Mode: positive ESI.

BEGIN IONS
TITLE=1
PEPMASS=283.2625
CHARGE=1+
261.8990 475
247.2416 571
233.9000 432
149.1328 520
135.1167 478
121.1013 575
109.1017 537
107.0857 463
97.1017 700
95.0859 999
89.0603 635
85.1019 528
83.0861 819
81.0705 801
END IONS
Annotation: Losses from the precursor: 2 H2O to 247.2416. Small ions: 109.1017 C8H13+, 97.1017 C7H13+, 95.0859 C7H11+, 89.0603 C4H9O2+, 85.1019 C6H13+, 83.0861 C6H11+, 81.0705 C6H9+. RT 351 s.

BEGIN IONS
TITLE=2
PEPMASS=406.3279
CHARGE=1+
406.3290 999 C23H45NNaO3+ (precursor)
361.3268 270
360.3234 833 C22H43NNaO+ (loss of CH2O2)
284.2663 152
283.2629 676 C18H35O2+ (loss of C5H10NNaO)
END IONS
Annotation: Tentative composition C23H45NNaO3+. This ion alone may not settle the call. Estimated probability 0.88. RT 352 s.

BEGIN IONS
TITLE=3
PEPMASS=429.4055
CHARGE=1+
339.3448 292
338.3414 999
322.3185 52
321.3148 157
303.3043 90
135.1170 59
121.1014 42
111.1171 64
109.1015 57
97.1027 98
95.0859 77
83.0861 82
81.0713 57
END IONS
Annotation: Small ions: 135.1170 C10H15+, 111.1171 C8H15+, 109.1015 C8H13+, 95.0859 C7H11+, 83.0861 C6H11+. Ranked ion formulas (unconfirmed): C25H53N2O3+, score 0.46. RT 352 s.

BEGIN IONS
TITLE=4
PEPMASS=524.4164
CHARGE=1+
524.4219 131 C27H58NO8+ (precursor)
479.4056 189
285.2822 76
283.1759 263 C12H27O7+
193.1605 87
177.1147 190
135.1188 213
133.0862 460
121.1022 105 C9H13+
112.0883 166
110.0724 70
89.0602 999
85.1025 195
85.0775 153
END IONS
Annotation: Tentative composition C27H58NO8+. This ion alone may not settle the call. Estimated probability 0.68. RT 353 s.

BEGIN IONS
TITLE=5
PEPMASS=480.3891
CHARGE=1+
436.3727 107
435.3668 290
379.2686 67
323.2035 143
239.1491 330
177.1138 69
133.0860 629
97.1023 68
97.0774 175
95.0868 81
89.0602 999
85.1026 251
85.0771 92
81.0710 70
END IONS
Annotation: Small ions: 89.0602 C4H9O2+. Ranked ion formulas (unconfirmed): C25H54NO7+, score 0.28. RT 354 s.

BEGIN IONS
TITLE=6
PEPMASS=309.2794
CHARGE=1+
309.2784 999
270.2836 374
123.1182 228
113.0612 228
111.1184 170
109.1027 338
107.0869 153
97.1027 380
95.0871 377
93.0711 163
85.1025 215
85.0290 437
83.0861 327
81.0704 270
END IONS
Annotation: Composition C20H37O2+; not identified further. This scan alone may not settle the call. RT 354 s.

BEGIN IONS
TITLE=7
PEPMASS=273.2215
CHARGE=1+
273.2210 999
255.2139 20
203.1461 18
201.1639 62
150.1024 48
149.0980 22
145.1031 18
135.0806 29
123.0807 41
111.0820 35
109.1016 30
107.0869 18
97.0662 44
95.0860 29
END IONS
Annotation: Tentative composition C19H29O+. This scan alone may not settle the call. RT 354 s.

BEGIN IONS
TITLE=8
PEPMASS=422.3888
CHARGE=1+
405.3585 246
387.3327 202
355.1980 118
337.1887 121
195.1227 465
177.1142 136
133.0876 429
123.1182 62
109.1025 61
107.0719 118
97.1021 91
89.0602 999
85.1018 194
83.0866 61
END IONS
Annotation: Small ions: 97.1021 C7H13+, 89.0602 C4H9O2+, 85.1018 C6H13+. RT 355 s.

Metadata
Listed for the study as a whole: Homo sapiens, environmental samples
MS platform: Orbitrap (Q-Exactive)
Study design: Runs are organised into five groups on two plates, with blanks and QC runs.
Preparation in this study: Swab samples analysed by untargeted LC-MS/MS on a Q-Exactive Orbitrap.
Run details: material: swab
MassIVE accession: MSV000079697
